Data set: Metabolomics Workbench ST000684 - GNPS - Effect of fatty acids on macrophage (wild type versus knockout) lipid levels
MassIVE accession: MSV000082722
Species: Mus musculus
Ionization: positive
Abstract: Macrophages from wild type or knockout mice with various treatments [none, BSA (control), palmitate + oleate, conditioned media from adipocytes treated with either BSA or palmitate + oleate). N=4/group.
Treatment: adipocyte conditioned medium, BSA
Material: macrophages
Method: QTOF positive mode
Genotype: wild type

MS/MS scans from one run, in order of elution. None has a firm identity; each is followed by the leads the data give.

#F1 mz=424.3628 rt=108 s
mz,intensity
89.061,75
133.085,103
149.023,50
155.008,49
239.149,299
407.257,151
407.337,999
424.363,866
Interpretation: [M+NH4]+ of C22H46O6; probably Laureth-5, CCCCCCCCCCCCOCCOCCOCCOCCOCCO or a near isomer.
Chance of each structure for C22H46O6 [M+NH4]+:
  0.77 Laureth-5, CCCCCCCCCCCCOCCOCCOCCOCCOCCO
  0.04 CCCCCCCC(C)CCCOCCOCCOCCOCCOCCO
  0.04 CCCCCCCCCC(C)COCCOCCOCCOCCOCCO
  0.03 CCCCCCCCC(C)CCOCCOCCOCCOCCOCCO
  0.12 something else
Assigned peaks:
  424.363 = C22H50NO6+ (precursor)
  407.337 = C22H47O6+
  239.149 = C10H23O6+

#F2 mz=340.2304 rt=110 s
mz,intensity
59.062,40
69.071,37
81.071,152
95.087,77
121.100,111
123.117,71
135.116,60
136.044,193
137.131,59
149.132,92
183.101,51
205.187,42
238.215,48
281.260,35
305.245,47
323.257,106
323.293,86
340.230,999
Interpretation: Ion formula probably C19H34NO2S+. This scan alone may not settle the call.

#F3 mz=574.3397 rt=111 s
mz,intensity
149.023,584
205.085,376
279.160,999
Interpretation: Ion formula probably C32H48NO8+. Another ion of the same compound would help confirm this.
Assigned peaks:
  279.160 = C16H23O4+
  205.085 = C12H13O3+
  149.023 = C8H5O3+

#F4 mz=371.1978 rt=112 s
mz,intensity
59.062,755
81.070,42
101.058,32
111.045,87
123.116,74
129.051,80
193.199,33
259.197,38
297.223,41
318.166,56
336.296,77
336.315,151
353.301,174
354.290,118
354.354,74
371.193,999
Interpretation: Fragments with one fitting formula: 123.116 C9H15+, 81.070 C6H9+.

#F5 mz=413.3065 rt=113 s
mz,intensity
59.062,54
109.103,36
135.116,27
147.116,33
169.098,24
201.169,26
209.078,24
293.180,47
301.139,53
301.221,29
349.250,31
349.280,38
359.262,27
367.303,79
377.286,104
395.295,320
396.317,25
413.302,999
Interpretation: Ion formula probably C27H41O3+.
Chance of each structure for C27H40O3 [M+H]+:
  0.35 Calcipotriol, C=C1C(=CC=C2CCCC3(C)C2CCC3C(C)C=CC(O)C2CC2)CC(O)CC1O
  0.07 CC1=C(C=CC2=CCCC3(C)C2CCC3C(C)C=CC(O)C2CC2)CC(O)CC1O
  0.04 C=C1C(=CC=C2CCCC3(C)C2CCC3C(C)CCC(=O)C=CC)CC(O)CC1O
  0.54 something else
Assigned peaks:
  413.302 = C27H41O3+ (precursor)
  395.295 = C27H39O2+
  377.286 = C27H37O+
  349.250 = C25H33O+
  147.116 = C11H15+
  135.116 = C10H15+

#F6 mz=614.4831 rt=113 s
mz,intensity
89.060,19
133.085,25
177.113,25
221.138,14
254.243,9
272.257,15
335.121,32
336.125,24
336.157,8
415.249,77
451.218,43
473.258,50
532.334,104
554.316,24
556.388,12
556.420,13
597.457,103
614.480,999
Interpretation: Ion formula probably C31H68NO10+. This scan alone may not settle the call.

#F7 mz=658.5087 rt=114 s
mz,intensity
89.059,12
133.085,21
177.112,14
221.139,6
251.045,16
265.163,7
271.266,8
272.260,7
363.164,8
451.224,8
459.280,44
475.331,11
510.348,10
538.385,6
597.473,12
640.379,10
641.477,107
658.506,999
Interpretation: Ion formula probably C33H72NO11+. This scan alone may not settle the call.

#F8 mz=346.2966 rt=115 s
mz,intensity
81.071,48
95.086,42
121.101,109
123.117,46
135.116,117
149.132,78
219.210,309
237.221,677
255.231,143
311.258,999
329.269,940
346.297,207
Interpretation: Ion C19H40NO4+, likely [M+NH4]+ of C19H36O4; structure open.
Assigned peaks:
  346.297 = C19H40NO4+ (precursor)
  329.269 = C19H37O4+
  311.258 = C19H35O3+
  255.231 = C16H31O2+
  237.221 = C16H29O+
  219.210 = C16H27+
  149.132 = C11H17+
  135.116 = C10H15+
  123.117 = C9H15+
  121.101 = C9H13+
  95.086 = C7H11+
  81.071 = C6H9+

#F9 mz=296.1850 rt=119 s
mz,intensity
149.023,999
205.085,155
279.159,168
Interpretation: [M+NH4]+ of C16H22O4; probably Dibutyl phthalate, CCCCOC(=O)c1ccccc1C(=O)OCCCC or a near isomer.
Chance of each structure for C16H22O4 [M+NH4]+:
  0.45 Dibutyl phthalate, CCCCOC(=O)c1ccccc1C(=O)OCCCC
  0.03 Diisobutyl phthalate, CC(C)COC(=O)c1ccccc1C(=O)OCC(C)C
  0.52 something else
Assigned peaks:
  279.159 = C16H23O4+
  149.023 = C8H5O3+

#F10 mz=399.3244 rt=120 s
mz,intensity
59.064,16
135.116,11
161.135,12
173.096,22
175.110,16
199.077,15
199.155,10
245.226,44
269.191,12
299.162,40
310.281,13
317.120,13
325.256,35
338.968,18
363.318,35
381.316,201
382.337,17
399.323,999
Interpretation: Ion formula probably C27H43O2+.
Chance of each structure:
  0.27 Calcitriol, C=C1C(=CC=C2CCCC3(C)C2CCC3C(C)CCCC(C)(C)O)CC(O)CC1O as [M+H-H2O]+
  0.09 Tacalcitol, C=C1C(=CC=C2CCCC3(C)C2CCC3C(C)CCC(O)C(C)C)CC(O)CC1O as [M+H-H2O]+
  0.07 C=C1CC(=O)C(O)CC1=CC=C1CCCC2(C)C1CCC2C(C)CCCC(C)C as [M+H]+
  0.57 something else
Assigned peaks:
  399.323 = C27H43O2+ (precursor)
  381.316 = C27H41O+
  245.226 = C18H29+
  173.096 = C12H13O+
  135.116 = C10H15+

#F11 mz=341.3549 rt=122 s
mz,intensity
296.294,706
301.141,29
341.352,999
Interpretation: Ion C21H45N2O+, likely [M+H]+ of C21H44N2O; structure open.
Chance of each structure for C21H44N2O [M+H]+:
  0.46 N-[3-(dimethylamino)propyl]hexadecanamide, CCCCCCCCCCCCCCCC(=O)NCCCN(C)C
  0.54 something else
Assigned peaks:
  341.352 = C21H45N2O+ (precursor)
  296.294 = C19H38NO+

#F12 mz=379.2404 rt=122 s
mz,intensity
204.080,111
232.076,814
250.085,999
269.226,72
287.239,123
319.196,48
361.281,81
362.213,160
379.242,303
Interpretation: [M+NH4]+ of C24H27NO2; best candidate, uncertain: Octocrylene, CCCCC(CC)COC(=O)C(C#N)=C(c1ccccc1)c1ccccc1.
Chance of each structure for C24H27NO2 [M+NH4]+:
  0.64 Octocrylene, CCCCC(CC)COC(=O)C(C#N)=C(c1ccccc1)c1ccccc1
  0.19 octyl 2-cyano-3,3-diphenylprop-2-enoate, CCCCCCCCOC(=O)C(C#N)=C(c1ccccc1)c1ccccc1
  0.03 octan-2-yl 2-cyano-3,3-diphenylprop-2-enoate, CCCCCCC(C)OC(=O)C(C#N)=C(c1ccccc1)c1ccccc1
  0.14 something else
Assigned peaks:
  379.242 = C24H31N2O2+ (precursor)
  362.213 = C24H28NO2+
  269.226 = C20H29+
  250.085 = C16H12NO2+
  204.080 = C15H10N+

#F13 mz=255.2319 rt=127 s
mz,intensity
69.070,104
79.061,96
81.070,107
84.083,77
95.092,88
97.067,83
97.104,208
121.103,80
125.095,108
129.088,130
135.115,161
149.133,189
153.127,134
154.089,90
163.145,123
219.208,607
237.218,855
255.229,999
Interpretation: Fragments with one fitting formula: 81.070 C6H9+, 69.070 C5H9+.

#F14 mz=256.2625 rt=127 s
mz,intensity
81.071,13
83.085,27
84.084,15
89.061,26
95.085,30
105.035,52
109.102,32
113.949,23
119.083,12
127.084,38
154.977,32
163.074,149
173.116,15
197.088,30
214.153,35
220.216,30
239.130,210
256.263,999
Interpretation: Fragments with one fitting formula: 83.085 C6H11+.

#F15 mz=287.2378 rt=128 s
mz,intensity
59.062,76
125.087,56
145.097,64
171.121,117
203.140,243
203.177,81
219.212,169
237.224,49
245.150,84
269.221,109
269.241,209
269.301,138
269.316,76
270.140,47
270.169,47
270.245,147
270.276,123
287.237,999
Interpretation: Composition C20H31O+; not identified further. This scan alone may not settle the call.
